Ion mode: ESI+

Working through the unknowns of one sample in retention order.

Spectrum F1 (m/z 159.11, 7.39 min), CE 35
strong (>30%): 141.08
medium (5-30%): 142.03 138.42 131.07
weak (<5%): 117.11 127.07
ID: Tentative composition C7H15N2O2+. This spectrum alone may not be enough to confirm it. Confidence 0.72.
Structure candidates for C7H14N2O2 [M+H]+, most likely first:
  CC(=N)NC(C(=O)O)C(C)C (in silico), p=0.10
  other, p=0.90

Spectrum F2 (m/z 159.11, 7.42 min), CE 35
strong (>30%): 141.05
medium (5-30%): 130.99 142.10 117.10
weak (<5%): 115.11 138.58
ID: Tentative composition C7H15N2O2+. This spectrum alone may not be enough to confirm it.

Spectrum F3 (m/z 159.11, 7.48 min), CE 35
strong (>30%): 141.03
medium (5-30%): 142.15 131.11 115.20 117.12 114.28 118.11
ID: Tentative composition C7H15N2O2+. This spectrum alone may not be enough to confirm it.

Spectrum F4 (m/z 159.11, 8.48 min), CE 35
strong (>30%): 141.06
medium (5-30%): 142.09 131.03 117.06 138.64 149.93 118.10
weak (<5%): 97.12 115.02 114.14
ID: Tentative composition C7H15N2O2+. This spectrum alone may not be enough to confirm it.

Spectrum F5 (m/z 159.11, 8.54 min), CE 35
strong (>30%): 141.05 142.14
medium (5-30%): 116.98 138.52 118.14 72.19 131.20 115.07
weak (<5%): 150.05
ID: Tentative composition C7H15N2O2+. This spectrum alone may not be enough to confirm it.

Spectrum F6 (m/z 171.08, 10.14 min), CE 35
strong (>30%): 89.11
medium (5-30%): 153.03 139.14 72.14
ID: Tentative composition C7H11N2O3+. This spectrum alone may not be enough to confirm it.

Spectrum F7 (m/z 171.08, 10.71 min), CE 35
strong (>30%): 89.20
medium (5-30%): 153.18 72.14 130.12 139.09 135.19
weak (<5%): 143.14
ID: Tentative composition C7H11N2O3+. This spectrum alone may not be enough to confirm it.

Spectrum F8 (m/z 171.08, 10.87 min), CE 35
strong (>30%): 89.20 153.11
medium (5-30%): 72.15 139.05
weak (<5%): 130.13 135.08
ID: Tentative composition C7H11N2O3+. This spectrum alone may not be enough to confirm it.

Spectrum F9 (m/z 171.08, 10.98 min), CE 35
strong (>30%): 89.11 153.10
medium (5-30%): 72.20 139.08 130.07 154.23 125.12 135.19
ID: Tentative composition C7H11N2O3+. This spectrum alone may not be enough to confirm it.

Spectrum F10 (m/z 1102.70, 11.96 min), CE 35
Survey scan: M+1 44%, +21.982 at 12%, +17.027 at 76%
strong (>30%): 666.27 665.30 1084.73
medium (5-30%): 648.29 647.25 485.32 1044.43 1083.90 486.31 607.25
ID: Tentative composition C56H100N3O18+. This spectrum alone may not be enough to confirm it. Confidence 0.51.

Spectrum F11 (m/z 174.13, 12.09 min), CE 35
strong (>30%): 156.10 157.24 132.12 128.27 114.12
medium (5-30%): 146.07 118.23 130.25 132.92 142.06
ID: Tentative composition C9H20NS+. This spectrum alone may not be enough to confirm it.

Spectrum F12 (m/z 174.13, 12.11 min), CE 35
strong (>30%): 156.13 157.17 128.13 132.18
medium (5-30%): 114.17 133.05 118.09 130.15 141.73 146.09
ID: Tentative composition C9H20NS+. This spectrum alone may not be enough to confirm it.

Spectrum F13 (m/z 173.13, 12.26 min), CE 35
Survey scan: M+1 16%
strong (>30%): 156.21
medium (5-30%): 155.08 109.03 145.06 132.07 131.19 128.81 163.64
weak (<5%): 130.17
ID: Tentative composition C8H17N2O2+. This spectrum alone may not be enough to confirm it.

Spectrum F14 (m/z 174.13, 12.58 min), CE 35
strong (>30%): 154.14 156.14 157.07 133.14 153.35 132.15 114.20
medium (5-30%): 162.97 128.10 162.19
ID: Tentative composition C9H20NS+. This spectrum alone may not be enough to confirm it.

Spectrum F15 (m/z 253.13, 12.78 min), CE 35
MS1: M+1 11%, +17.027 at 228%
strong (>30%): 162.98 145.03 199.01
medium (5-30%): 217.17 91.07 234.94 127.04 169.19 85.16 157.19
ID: Tentative composition C10H21O7+. This spectrum alone may not be enough to confirm it.

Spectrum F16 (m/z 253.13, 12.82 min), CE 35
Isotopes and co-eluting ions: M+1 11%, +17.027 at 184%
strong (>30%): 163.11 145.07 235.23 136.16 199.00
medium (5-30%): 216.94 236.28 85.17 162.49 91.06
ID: Tentative composition C10H21O7+. This spectrum alone may not be enough to confirm it.

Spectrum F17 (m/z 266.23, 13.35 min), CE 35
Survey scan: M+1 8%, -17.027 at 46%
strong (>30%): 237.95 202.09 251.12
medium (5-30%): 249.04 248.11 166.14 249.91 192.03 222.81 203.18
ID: Tentative composition C13H32NO4+. This spectrum alone may not be enough to confirm it.

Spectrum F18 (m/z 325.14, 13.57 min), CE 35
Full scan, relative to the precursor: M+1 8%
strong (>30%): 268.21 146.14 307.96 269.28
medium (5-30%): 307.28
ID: Tentative composition C15H21N2O6+. This spectrum alone may not be enough to confirm it.

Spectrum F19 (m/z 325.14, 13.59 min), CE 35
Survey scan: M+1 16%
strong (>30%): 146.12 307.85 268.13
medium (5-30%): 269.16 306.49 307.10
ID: Tentative composition C15H21N2O6+. This spectrum alone may not be enough to confirm it.

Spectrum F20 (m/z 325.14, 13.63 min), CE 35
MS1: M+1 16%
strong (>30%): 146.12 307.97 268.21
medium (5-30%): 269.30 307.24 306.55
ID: Tentative composition C15H21N2O6+. This spectrum alone may not be enough to confirm it.

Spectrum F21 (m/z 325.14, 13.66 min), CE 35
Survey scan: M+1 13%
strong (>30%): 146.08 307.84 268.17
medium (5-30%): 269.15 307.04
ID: Tentative composition C15H21N2O6+. This spectrum alone may not be enough to confirm it.

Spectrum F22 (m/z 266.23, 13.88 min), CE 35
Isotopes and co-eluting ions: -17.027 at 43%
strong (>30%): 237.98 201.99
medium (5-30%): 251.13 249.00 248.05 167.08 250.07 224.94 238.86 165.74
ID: Tentative composition C13H32NO4+. This spectrum alone may not be enough to confirm it.

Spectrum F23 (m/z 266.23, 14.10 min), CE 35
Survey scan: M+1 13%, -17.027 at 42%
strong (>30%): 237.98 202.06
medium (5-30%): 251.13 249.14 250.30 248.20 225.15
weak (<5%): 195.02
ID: Tentative composition C13H32NO4+. This spectrum alone may not be enough to confirm it.

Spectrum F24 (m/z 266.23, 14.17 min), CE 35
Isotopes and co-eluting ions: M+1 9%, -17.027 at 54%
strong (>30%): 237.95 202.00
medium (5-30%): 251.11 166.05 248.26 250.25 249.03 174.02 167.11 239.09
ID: Tentative composition C13H32NO4+. This spectrum alone may not be enough to confirm it.

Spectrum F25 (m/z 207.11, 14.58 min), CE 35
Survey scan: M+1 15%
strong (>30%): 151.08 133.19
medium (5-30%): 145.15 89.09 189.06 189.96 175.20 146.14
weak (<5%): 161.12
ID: Tentative composition C11H15N2O2+. This spectrum alone may not be enough to confirm it.

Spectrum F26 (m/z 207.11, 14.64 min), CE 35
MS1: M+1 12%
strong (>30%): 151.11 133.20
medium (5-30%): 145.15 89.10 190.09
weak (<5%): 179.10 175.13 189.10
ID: Tentative composition C11H15N2O2+. This spectrum alone may not be enough to confirm it.

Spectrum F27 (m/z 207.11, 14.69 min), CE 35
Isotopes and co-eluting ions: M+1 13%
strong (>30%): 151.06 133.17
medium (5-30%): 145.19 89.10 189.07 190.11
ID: Tentative composition C11H15N2O2+. This spectrum alone may not be enough to confirm it.

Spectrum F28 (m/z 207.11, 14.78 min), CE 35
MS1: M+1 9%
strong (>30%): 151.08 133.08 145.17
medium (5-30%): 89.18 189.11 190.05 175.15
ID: Tentative composition C11H15N2O2+. This spectrum alone may not be enough to confirm it.

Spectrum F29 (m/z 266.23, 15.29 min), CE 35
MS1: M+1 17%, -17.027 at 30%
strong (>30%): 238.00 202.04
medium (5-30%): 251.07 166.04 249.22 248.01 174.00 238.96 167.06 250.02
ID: Tentative composition C13H32NO4+. This spectrum alone may not be enough to confirm it.

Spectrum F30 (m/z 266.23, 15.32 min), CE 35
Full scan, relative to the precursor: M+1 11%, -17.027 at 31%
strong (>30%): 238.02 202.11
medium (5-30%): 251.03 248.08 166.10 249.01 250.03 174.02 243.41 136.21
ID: Tentative composition C13H32NO4+. This spectrum alone may not be enough to confirm it.

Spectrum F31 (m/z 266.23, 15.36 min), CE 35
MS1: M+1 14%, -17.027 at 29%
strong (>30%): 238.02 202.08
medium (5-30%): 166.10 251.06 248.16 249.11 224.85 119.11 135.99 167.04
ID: Tentative composition C13H32NO4+. This spectrum alone may not be enough to confirm it.

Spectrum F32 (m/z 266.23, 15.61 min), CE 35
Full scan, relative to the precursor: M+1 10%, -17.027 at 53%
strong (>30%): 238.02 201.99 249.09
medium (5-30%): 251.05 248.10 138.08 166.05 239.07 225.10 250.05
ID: Tentative composition C13H32NO4+. This spectrum alone may not be enough to confirm it.

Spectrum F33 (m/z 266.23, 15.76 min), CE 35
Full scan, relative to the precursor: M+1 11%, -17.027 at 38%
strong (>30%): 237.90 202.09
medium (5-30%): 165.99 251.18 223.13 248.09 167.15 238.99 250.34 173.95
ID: Tentative composition C13H32NO4+. This spectrum alone may not be enough to confirm it.

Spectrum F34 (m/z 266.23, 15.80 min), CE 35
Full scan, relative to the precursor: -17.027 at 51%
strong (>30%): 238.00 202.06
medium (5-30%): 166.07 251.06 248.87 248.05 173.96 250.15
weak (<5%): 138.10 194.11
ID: Tentative composition C13H32NO4+. This spectrum alone may not be enough to confirm it.
